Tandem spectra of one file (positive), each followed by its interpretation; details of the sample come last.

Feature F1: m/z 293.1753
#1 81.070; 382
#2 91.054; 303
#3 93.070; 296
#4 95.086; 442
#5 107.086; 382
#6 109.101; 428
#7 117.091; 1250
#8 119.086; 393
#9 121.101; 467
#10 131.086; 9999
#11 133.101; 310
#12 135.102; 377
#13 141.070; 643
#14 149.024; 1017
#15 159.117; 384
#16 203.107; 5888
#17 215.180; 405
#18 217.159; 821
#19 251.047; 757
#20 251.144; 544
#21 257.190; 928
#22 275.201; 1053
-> Likely formula C17H24O4 ([M+H]+, ion C17H25O4+). (p = 0.90). It comes off at 596 s.
Peaks: 95.086 C7H11+; 109.101 C8H13+; 117.091 C6H13O2+; 121.101 C9H13+; 131.086 C10H11+; 141.070 C11H9+; 149.024 C8H5O3+; 203.107 C13H15O2+ (C4H10O2 lost); 215.180 C16H23+ (CH2O4 lost); 217.159 C15H21O+ (C2H4O3 lost)

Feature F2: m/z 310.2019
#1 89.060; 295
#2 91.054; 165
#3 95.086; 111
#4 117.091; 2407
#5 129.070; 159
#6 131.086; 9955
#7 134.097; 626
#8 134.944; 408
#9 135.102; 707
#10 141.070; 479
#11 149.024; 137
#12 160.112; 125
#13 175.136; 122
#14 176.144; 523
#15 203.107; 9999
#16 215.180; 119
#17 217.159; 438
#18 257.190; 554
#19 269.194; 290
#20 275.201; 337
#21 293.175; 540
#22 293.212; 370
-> Likely formula C17H24O4 ([M+NH4]+, ion C17H28NO4+). (p = 0.91). It comes off at 596 s.
Peaks: 117.091 C6H13O2+; 131.086 C10H11+; 135.102 C6H15O3+; 141.070 C11H9+; 176.144 C12H18N+; 217.159 C15H21O+ (C2H7NO3 lost); 293.175 C17H25O4+ (NH3 lost)

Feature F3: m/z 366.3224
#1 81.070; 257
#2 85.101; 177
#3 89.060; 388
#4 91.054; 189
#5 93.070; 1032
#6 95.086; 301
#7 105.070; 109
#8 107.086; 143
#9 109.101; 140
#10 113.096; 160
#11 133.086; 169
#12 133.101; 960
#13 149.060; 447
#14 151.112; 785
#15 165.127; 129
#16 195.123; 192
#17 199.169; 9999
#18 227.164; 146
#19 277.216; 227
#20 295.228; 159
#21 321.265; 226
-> Likely formula C19H40O5 ([M+NH4]+, ion C19H44NO5+). Class: Organooxygen compounds. This scan alone may not settle the call. (p = 0.90). It comes off at 609 s.
Ranked candidates for C19H40O5 [M+NH4]+: 2-[2-[2-(2-undecoxyethoxy)ethoxy]ethoxy]ethanol, CCCCCCCCCCCOCCOCCOCCOCCO (0.20); something else (0.80)
Peaks: 93.070 C7H9+; 133.101 C10H13+; 151.112 C10H15O+; 199.169 C12H23O2+

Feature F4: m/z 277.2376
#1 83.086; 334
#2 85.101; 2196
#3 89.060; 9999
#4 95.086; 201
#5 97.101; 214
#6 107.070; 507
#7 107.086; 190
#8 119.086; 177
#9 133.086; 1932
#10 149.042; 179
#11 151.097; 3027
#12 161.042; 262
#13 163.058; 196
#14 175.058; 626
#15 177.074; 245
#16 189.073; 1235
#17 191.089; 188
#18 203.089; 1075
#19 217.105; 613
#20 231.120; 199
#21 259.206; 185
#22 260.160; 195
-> [M+H]+ of C15H32O4, probably 2-[2-(2-nonoxyethoxy)ethoxy]ethanol, CCCCCCCCCOCCOCCOCCO. Class: Organooxygen compounds. (p = 0.71). It comes off at 606 s.
Ranked candidates for C15H32O4 [M+H]+: 2-[2-(2-nonoxyethoxy)ethoxy]ethanol, CCCCCCCCCOCCOCCOCCO (0.71); 2-[2-[2-(2-methyloctoxy)ethoxy]ethoxy]ethanol, CCCCCCC(C)COCCOCCOCCO (0.03); something else (0.26)
Peaks: 85.101 C6H13+ (*CCCCCC); 107.070 C4H11O3+ (*OCCOCCO); 151.097 C6H15O4+ (*OCCOCCOCCO)

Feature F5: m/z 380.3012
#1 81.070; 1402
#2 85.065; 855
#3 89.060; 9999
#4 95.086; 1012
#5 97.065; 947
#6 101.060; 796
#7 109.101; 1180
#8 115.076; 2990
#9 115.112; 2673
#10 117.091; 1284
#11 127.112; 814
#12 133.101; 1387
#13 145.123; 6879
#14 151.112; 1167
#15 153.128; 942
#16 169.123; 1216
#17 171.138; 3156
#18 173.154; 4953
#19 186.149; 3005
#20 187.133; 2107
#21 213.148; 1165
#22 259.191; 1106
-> Best ion formula, uncertain: C19H42NO6+. (p = 0.51). It comes off at 601 s.
Peaks: 81.070 C6H9+; 85.065 C5H9O+; 89.060 C4H9O2+; 95.086 C7H11+; 97.065 C6H9O+; 101.060 C5H9O2+; 109.101 C8H13+; 115.076 C6H11O2+; 115.112 C7H15O+; 117.091 C6H13O2+; 127.112 C8H15O+; 133.101 C10H13+; 145.123 C8H17O2+; 151.112 C10H15O+; 153.128 C10H17O+; 169.123 C10H17O2+; 171.138 C10H19O2+; 173.154 C10H21O2+; 186.149 C10H20NO2+; 187.133 C10H19O3+

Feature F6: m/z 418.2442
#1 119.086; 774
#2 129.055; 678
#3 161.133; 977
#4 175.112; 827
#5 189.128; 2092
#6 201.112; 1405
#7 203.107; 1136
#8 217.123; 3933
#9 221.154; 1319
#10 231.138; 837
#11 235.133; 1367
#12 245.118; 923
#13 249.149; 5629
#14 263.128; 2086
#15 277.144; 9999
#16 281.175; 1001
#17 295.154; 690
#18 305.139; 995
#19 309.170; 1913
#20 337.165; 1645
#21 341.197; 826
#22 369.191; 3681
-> Likely formula C20H32O8 ([M+NH4]+, ion C20H36NO8+). Much of the strong signal is not assigned to this ion. It comes off at 604 s.

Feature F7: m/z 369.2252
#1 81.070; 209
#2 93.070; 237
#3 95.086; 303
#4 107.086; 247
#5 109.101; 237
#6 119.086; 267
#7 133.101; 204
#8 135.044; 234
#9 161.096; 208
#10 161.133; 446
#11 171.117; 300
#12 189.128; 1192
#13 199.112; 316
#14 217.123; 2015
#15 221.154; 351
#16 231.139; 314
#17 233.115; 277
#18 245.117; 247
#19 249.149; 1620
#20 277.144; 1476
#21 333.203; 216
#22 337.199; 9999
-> Mass differences fit CH4O to 337.199. It comes off at 601 s.

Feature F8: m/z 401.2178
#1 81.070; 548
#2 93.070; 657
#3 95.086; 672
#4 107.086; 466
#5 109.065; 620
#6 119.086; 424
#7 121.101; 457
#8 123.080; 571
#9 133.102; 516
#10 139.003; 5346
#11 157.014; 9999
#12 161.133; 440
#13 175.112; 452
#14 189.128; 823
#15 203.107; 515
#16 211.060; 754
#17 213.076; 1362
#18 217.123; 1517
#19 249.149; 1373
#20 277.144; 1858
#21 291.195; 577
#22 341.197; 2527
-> Likely formula C20H32O8 ([M+H]+, ion C20H33O8+). (p = 0.82). It comes off at 603 s.
Peaks: 81.070 C6H9+; 93.070 C7H9+; 95.086 C7H11+; 107.086 C8H11+; 109.065 C7H9O+; 119.086 C9H11+; 121.101 C9H13+; 123.080 C8H11O+; 133.102 C10H13+; 157.014 C6H5O5+; 161.133 C12H17+; 175.112 C12H15O+; 189.128 C13H17O+; 203.107 C13H15O2+; 211.060 C10H11O5+; 213.076 C10H13O5+; 217.123 C14H17O2+; 249.149 C15H21O3+; 291.195 C18H27O3+; 341.197 C18H29O6+ (C2H4O2 lost)

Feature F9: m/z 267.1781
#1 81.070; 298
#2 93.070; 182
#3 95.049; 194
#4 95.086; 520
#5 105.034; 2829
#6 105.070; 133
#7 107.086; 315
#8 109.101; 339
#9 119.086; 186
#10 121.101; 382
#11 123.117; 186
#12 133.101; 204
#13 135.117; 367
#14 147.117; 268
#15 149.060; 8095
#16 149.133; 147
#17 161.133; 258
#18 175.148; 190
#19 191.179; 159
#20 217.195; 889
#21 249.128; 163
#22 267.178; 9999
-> Best ion formula, uncertain: C16H27OS+. This scan alone may not settle the call. It comes off at 603 s.

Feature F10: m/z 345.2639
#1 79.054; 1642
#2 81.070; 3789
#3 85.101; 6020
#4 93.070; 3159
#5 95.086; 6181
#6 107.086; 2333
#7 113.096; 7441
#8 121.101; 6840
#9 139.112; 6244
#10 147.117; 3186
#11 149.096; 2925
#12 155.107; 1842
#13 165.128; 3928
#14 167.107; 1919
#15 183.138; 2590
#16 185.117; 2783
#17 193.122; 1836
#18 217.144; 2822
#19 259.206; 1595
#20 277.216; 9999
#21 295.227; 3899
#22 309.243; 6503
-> A weak lead: FA 18:1;O3 methyl ester, C19H36O5, [M+H]+. (p = 0.54). It comes off at 609 s.
Peaks: 79.054 C6H7+; 81.070 C6H9+; 85.101 C6H13+; 93.070 C7H9+; 95.086 C7H11+; 107.086 C8H11+; 113.096 C7H13O+; 121.101 C9H13+; 139.112 C9H15O+; 147.117 C11H15+; 149.096 C10H13O+; 155.107 C9H15O2+; 165.128 C11H17O+; 167.107 C10H15O2+; 183.138 C11H19O2+; 185.117 C10H17O3+; 217.144 C11H21O4+; 259.206 C18H27O+ (CH10O4 lost); 277.216 C18H29O2+ (CH8O3 lost); 295.227 C18H31O3+ (CH6O2 lost); 309.243 C19H33O3+ (2 H2O lost)

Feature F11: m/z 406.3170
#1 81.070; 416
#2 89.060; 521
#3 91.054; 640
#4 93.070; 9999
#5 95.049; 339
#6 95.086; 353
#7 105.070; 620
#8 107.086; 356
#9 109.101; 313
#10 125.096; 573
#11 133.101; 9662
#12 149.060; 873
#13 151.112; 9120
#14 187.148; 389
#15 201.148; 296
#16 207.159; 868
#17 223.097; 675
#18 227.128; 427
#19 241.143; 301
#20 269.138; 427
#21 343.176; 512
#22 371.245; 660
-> Best ion formula, uncertain: C21H44NO6+. This spectrum alone may not be enough to confirm it. (p = 0.56). It comes off at 602 s.
Peaks: 81.070 C6H9+; 91.054 C7H7+; 93.070 C7H9+; 105.070 C8H9+; 125.096 C8H13O+; 133.101 C10H13+; 149.060 C9H9O2+; 151.112 C10H15O+; 207.159 C10H23O4+

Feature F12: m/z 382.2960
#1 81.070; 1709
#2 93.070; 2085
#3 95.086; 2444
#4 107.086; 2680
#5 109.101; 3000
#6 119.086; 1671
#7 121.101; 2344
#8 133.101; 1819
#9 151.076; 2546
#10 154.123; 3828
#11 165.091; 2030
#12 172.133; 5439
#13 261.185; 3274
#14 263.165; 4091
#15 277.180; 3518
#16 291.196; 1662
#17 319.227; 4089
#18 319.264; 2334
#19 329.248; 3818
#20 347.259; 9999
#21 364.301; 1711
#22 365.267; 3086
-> Ranked ion formulas (unconfirmed): C22H40NO4+ (score 0.78, explains 75%). Under C22H40NO4+: fragment formulas: 347.259 C22H35O3+, 329.248 C22H33O2+, 319.264 C21H35O2+, 319.227 C20H31O3+, 172.133 C9H18NO2+, 165.091 C10H13O2+, 154.123 C9H16NO+, 151.076 C9H11O2+, 133.101 C10H13+, 121.101 C9H13+, 119.086 C9H11+, 109.101 C8H13+, 107.086 C8H11+, 95.086 C7H11+, 93.070 C7H9+, 81.070 C6H9+. Mass differences fit H2O + NH3 to 347.259. It comes off at 597 s.

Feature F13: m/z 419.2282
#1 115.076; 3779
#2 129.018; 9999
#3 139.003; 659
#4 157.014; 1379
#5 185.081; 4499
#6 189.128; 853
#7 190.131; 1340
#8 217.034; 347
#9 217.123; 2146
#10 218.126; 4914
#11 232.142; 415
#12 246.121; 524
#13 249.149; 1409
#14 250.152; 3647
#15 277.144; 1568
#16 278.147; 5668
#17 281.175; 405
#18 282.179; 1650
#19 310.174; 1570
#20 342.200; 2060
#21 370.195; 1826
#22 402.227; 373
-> Best ion formula, uncertain: C20H35O9+. This scan alone may not settle the call. Much of the strong signal is not assigned to this ion. It comes off at 599 s.

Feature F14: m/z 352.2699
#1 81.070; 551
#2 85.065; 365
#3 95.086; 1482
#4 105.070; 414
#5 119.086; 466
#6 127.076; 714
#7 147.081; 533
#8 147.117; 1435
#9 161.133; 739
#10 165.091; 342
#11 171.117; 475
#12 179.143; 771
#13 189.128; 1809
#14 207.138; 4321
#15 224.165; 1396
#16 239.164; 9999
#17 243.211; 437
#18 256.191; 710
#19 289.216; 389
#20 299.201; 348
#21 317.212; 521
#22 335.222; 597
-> Best ion formula, uncertain: C17H38NO6+. This ion alone may not settle the call. (p = 0.72). It comes off at 599 s.
Peaks: 81.070 C6H9+; 95.086 C7H11+; 105.070 C8H9+; 119.086 C9H11+; 127.076 C7H11O2+; 147.081 C10H11O+; 147.117 C11H15+; 161.133 C12H17+; 171.117 C13H15+; 179.143 C12H19O+; 189.128 C13H17O+; 239.164 C14H23O3+; 256.191 C14H26NO3+ (C3H12O3 lost)

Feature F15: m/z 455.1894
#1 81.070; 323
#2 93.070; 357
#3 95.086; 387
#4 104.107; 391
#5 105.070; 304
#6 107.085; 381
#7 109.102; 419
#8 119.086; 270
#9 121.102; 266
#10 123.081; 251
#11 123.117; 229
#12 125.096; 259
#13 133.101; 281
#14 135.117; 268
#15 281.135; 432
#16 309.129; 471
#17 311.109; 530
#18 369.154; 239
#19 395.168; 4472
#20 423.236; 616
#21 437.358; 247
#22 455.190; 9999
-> Likely formula C20H32O10 ([M+Na]+, ion C20H32NaO10+). (p = 0.75). It comes off at 596 s.
Peaks: 81.070 C6H9+; 93.070 C7H9+; 95.086 C7H11+; 105.070 C8H9+; 107.085 C8H11+; 109.102 C8H13+; 119.086 C9H11+; 121.102 C9H13+; 123.081 C8H11O+; 123.117 C9H15+; 125.096 C8H13O+; 133.101 C10H13+; 135.117 C10H15+; 369.154 C16H26NaO8+ (C4H6O2 lost); 395.168 C18H28NaO8+ (C2H4O2 lost); 455.190 C20H32NaO10+ precursor

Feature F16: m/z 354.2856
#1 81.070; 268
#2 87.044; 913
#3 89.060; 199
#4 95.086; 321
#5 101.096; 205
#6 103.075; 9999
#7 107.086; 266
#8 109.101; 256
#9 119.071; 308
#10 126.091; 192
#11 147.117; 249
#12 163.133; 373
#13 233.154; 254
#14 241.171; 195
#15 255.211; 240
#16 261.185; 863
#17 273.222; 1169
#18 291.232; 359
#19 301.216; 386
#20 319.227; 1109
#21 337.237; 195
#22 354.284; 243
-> Likely formula C17H36O6 ([M+NH4]+, ion C17H40NO6+). This scan alone may not settle the call. (p = 0.83). It comes off at 598 s.
Ranked candidates for C17H36O6 [M+NH4]+: CCCCOCCOCCOCOCCOCCOCCCC (0.39); CC(C)COCCOCCOCOCCOCCOCC(C)C (0.10); something else (0.51)
Peaks: 87.044 C4H7O2+; 103.075 C5H11O2+; 354.284 C17H40NO6+ precursor

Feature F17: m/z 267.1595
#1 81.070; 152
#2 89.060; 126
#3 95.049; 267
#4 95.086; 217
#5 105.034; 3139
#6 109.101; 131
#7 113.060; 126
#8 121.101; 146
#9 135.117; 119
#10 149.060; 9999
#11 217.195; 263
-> [M+H]+ of C15H22O4; best candidate, uncertain: 2-(2-butoxyethoxy)ethyl benzoate, CCCCOCCOCCOC(=O)c1ccccc1. Class: Benzene and substituted derivatives. (p = 0.70). It comes off at 605 s.
Ranked candidates for C15H22O4 [M+H]+: 2-(2-butoxyethoxy)ethyl benzoate, CCCCOCCOCCOC(=O)c1ccccc1 (0.70); something else (0.30)
Peaks: 105.034 C7H5O+; 149.060 C9H9O2+

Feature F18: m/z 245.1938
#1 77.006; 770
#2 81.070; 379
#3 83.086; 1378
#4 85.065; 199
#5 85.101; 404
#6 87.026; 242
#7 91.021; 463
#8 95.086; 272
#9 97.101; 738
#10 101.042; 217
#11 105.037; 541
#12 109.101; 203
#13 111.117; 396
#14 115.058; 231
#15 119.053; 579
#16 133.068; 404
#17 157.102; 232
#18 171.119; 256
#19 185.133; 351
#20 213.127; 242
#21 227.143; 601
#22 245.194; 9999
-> Likely formula C14H28OS ([M+H]+, ion C14H29OS+). (p = 0.88). It comes off at 608 s.
Peaks: 77.006 C2H5OS+; 81.070 C6H9+; 83.086 C6H11+; 85.065 C5H9O+; 85.101 C6H13+; 87.026 C4H7S+; 91.021 C3H7OS+; 95.086 C7H11+; 97.101 C7H13+; 101.042 C5H9S+; 105.037 C4H9OS+; 109.101 C8H13+; 111.117 C8H15+; 115.058 C6H11S+; 119.053 C5H11OS+; 133.068 C6H13OS+; 245.194 C14H29OS+ precursor

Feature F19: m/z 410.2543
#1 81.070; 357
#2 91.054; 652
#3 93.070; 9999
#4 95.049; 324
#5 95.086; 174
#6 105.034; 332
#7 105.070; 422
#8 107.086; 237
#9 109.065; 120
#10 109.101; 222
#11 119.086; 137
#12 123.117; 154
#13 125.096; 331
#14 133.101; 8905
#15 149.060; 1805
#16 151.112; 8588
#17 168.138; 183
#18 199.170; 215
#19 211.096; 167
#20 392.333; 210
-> Likely formula C22H32O6 ([M+NH4]+, ion C22H36NO6+). (p = 0.87). It comes off at 605 s.
Peaks: 91.054 C7H7+; 93.070 C7H9+; 105.070 C8H9+; 133.101 C10H13+; 149.060 C9H9O2+; 151.112 C10H15O+

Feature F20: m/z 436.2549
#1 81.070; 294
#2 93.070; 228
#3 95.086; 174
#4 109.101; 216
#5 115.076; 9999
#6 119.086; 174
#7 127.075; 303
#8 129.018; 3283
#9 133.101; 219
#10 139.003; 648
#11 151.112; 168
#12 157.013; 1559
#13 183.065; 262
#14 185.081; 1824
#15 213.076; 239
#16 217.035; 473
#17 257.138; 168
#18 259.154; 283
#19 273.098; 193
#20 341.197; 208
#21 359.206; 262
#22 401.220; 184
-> Tentatively CCCCOC(=O)COC(=O)CC(O)(CC(=O)OCCCC)C(=O)OCCCC or a related isomer (C20H34O9, [M+NH4]+). Class: Carboxylic acids and derivatives. (p = 0.52). It comes off at 604 s.
Peaks: 115.076 C6H11O2+; 129.018 C5H5O4+; 157.013 C6H5O5+; 185.081 C9H13O4+; 217.035 C8H9O7+

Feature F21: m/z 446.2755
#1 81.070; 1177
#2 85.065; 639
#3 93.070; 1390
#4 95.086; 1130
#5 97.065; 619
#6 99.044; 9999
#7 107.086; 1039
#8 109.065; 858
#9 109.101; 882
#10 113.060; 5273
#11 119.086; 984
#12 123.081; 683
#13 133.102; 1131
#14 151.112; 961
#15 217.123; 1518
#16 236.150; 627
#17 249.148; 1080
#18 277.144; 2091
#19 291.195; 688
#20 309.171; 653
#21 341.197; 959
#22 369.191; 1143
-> Best ion formula, uncertain: C22H40NO8+. (p = 0.75). It comes off at 600 s.
Peaks: 81.070 C6H9+; 85.065 C5H9O+; 93.070 C7H9+; 95.086 C7H11+; 97.065 C6H9O+; 99.044 C5H7O2+; 107.086 C8H11+; 109.065 C7H9O+; 109.101 C8H13+; 113.060 C6H9O2+; 119.086 C9H11+; 123.081 C8H11O+; 133.102 C10H13+; 151.112 C10H15O+; 217.123 C14H17O2+; 236.150 C10H22NO5+; 341.197 C18H29O6+; 369.191 C19H29O7+ (C3H11NO lost)

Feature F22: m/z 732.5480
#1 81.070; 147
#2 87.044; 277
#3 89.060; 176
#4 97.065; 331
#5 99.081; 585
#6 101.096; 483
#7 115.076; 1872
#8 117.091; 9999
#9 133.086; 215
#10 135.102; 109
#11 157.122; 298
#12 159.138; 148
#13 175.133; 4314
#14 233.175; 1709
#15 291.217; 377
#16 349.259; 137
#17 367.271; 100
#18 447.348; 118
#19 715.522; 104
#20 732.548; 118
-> [M+NH4]+ of C36H74O13, probably PPG (12), CC(O)COC(C)COC(C)COC(C)COC(C)COC(C)COC(C)COC(C)COC(C)COC(C)COC(C)COC(C)CO. Class: Organooxygen compounds. (p = 0.89). It comes off at 597 s.
Ranked candidates for C36H74O13 [M+NH4]+: PPG (12), CC(O)COC(C)COC(C)COC(C)COC(C)COC(C)COC(C)COC(C)COC(C)COC(C)COC(C)COC(C)CO (0.89); something else (0.11)
Peaks: 99.081 C6H11O+; 101.096 C6H13O+; 115.076 C6H11O2+; 117.091 C6H13O2+; 175.133 C9H19O3+; 233.175 C12H25O4+; 732.548 C36H78NO13+ precursor

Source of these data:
Source given for the study: environmental samples
Acquired on: Q Exactive
Study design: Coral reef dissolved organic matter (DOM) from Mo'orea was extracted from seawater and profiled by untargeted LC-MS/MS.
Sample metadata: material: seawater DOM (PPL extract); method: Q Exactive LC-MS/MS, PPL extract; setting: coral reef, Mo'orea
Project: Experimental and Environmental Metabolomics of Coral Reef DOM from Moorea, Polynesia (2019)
